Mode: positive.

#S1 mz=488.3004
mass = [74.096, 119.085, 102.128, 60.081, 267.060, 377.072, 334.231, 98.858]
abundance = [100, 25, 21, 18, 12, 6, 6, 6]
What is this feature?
Best ion formula, uncertain: C28H42NO6+. A better scan would help confirm this. The spectrum may be mixed. RT = 42 s Collision energy 30.

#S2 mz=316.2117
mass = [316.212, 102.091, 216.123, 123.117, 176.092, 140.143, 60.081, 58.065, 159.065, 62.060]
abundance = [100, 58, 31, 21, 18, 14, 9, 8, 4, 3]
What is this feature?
Tentatively COC(=O)CCC(=O)OCCN1C(C)(C)CC(O)CC1(C)C or a related isomer (C16H29NO5, [M+H]+). RT = 42 s Collision energy 30.
Chance of each structure for C16H29NO5 [M+H]+: COC(=O)CCC(=O)OCCN1C(C)(C)CC(O)CC1(C)C, p=0.33; C=C(CC(=O)OC)OOCCN1C(C)(C)CC(O)CC1(C)C, p=0.13; CC1(C)CC(O)CC(C)(C)N1CCOC(=O)CCCC(=O)O (in silico), p=0.04; not listed, p=0.50

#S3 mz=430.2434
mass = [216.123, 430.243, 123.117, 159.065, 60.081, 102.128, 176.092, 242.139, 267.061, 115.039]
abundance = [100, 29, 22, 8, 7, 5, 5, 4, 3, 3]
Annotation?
Fragment formulas: 216.123 C10H18NO4+, 159.065 C7H11O4+, 123.117 C9H15+, 60.081 C3H10N+. [M+H]+ of C21H35NO8, probably COC(=O)CCC(=O)OCCN1C(C)(C)CC(OC(=O)CCC(=O)OC)CC1(C)C. Likely class: Carboxylic acids and derivatives. RT = 42 s Collision energy 30.
Chance of each structure for C21H35NO8 [M+H]+: COC(=O)CCC(=O)OCCN1C(C)(C)CC(OC(=O)CCC(=O)OC)CC1(C)C, p=0.76; not listed, p=0.24

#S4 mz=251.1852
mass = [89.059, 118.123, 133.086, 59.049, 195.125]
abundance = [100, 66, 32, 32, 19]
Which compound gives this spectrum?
Likely formula C12H26O5 ([M+H]+, ion C12H27O5+). Likely class: Organooxygen compounds. The spectrum may be mixed. RT = 42 s Collision energy 30.

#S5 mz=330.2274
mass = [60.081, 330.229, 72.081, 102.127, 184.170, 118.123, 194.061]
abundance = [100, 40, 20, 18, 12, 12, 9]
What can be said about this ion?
Losses from the precursor: C6H10O4 to 184.170. Best ion formula, uncertain: C17H32NO5+. A better scan would help confirm this. RT = 42 s Collision energy 30.
Chance of each structure: C[N+](C)(C)CC(O)(CC(=O)O)C(=O)CCCCCCCCC=O as [M]+, p=0.07; C[N+](C)(C)CC(O)(CC(=O)[O-])C(=O)CCCCCCCCC=O as [M+H]+, p=0.03; not listed, p=0.90

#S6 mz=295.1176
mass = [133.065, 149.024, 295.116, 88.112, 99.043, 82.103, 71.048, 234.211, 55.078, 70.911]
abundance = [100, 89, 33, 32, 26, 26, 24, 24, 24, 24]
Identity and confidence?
Losses from the precursor: C6H10O5 to 133.065. Best ion formula, uncertain: C15H19O6+. A better scan would help confirm this. The spectrum may be mixed. RT = 43 s Collision energy 30.

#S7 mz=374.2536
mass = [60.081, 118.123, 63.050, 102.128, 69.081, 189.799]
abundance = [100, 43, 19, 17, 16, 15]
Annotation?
Best ion formula, uncertain: C19H36NO6+. A better scan would help confirm this. The spectrum may be mixed. RT = 43 s Collision energy 30.
Chance of each structure for C19H35NO6 [M+H]+: Dodecanedioylcarnitine, C[N+](C)(C)C(CCC(=O)[O-])OC(=O)CCCCCCCCCCC(=O)O, p=0.11; not listed, p=0.89

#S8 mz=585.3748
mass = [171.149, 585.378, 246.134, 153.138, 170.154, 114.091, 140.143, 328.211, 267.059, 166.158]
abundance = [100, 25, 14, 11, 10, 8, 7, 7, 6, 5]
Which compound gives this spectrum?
By mass alone: 171.149 C9H19N2O+, 153.138 C9H17N2+, 114.091 C6H12NO+. Candidate ion formulas, none certain: C30H53N2O9+ (65% of fragment height). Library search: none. The spectrum may be mixed. RT = 43 s Collision energy 30.

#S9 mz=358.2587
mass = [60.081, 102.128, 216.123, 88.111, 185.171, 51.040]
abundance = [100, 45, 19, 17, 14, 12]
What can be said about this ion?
Best ion formula, uncertain: C19H36NO5+. The spectrum may be mixed. RT = 43 s Collision energy 30.

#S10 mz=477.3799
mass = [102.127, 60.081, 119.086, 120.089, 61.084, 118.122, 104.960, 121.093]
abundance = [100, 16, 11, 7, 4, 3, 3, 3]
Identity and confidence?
By mass alone: 119.086 C9H11+, 102.127 C6H16N+, 60.081 C3H10N+. Candidate ion formulas, none certain: C27H49N4O3+ (81% of fragment height). Top candidate: [M+H]+ of C27H48N4O3. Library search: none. RT = 44 s Collision energy 30.

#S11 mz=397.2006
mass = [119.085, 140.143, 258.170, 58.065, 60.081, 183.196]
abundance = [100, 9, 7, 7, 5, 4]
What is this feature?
Ion formula C24H29O5+; adduct and structure open. A better scan would help confirm this. RT = 44 s Collision energy 30.
Chance of each structure for C24H30O6 [M+H-H2O]+: Dimethyldibenzylidene sorbitol, Cc1ccc(C2OC3COC(c4ccc(C)c(C)c4)OC3C(C(O)CO)O2)cc1C, p=0.17; Cc1ccc(C)c(C2OC3COC(c4cc(C)ccc4C)OC3C(C(O)CO)O2)c1, p=0.06; not listed, p=0.77

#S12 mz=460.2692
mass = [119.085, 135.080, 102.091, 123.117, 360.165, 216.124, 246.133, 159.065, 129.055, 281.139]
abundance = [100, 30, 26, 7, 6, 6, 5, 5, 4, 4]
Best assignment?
By mass alone: 135.080 C9H11O+, 119.085 C9H11+, 102.091 C5H12NO+. No confident formula. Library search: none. RT = 45 s Collision energy 30.

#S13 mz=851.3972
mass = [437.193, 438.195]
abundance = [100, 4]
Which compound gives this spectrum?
Best ion formula, uncertain: C48H60NaO12+. RT = 45 s Collision energy 30.

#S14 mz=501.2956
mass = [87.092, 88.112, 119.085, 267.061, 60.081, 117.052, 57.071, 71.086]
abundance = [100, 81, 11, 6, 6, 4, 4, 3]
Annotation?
By mass alone: 119.085 C9H11+, 88.112 C5H14N+, 87.092 C4H11N2+. Candidate ion formulas, none certain: C28H41N2O6+ (88% of fragment height). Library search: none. RT = 45 s Collision energy 30.

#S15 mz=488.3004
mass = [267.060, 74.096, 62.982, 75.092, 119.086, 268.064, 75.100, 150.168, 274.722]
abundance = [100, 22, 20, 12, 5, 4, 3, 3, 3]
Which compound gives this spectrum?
Best ion formula, uncertain: C28H42NO6+. A better scan would help confirm this. Much of the strong signal is not assigned to this ion. RT = 46 s Collision energy 30.

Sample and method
Organism or sample type: Caenorhabditis elegans
Acquired on: Thermo Orbitrap ID-X Tribrid
Study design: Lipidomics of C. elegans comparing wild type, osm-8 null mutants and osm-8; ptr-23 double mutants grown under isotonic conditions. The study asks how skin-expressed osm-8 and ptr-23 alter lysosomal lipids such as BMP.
Genotype: osm-8(dr170) mutant
Method: positive mode lipidomics, C18
Medium: NGM plates with OP50, 51 mM NaCl
Time: day 1 adult
Material: whole worms (day 1 adults)
Project: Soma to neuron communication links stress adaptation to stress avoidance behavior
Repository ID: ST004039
